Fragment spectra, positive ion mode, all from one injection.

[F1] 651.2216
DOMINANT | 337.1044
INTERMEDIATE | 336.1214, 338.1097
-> Ion formula probably C36H36NaO10+. A better scan would help confirm this. Eluted at 5.6 min.

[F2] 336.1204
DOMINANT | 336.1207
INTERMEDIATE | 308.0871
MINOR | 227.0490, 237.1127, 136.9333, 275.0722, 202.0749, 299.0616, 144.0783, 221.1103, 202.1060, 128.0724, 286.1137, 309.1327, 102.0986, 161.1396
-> Composition C18H19NNaO4+; not identified further. This ion alone may not settle the call. Eluted at 5.7 min.

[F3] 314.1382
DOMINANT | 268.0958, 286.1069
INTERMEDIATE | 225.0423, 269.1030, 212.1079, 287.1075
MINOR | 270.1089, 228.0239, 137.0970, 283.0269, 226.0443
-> Composition C18H20NO4+; not identified further. A better scan would help confirm this. Eluted at 5.7 min.

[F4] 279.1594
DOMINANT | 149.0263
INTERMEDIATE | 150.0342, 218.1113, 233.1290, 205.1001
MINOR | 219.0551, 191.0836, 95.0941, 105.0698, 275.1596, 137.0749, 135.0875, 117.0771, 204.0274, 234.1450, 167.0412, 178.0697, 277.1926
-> Likely formula C16H22O4 ([M+H]+, ion C16H23O4+). Much of the strong signal is not assigned to this ion. Eluted at 6.4 min.

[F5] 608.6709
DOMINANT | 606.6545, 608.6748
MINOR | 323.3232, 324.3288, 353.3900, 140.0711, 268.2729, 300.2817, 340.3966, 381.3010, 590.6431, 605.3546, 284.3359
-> Ranked ion formulas (unconfirmed): C41H86NO+ 0.53. Eluted at 8.0 min.

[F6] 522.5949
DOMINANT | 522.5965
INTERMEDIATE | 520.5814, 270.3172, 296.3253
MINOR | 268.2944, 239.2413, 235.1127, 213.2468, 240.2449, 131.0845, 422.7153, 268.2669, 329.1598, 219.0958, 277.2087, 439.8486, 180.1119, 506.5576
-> Ion formula probably C36H76N+. Eluted at 8.2 min.

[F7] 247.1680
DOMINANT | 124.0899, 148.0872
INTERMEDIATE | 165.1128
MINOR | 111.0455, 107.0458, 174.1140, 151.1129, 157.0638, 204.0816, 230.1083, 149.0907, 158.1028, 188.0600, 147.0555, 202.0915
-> Possibly a dimer of the ion at 124.0899. By mass alone: 174.1140 C8H16NO3+, 151.1129 C10H15O+, 148.0872 C8H10N3+, 111.0455 C6H7O2+. Eluted at 8.4 min.

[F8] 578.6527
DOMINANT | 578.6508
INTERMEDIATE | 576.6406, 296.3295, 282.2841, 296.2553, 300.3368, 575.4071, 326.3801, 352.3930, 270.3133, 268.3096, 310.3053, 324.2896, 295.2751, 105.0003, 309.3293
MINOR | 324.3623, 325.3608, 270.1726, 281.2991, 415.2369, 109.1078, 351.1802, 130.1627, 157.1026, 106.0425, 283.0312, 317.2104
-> By mass alone: 157.1026 C12H13+. Eluted at 9.1 min.

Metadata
MS platform: maXis
Run type: pooled QC
Project: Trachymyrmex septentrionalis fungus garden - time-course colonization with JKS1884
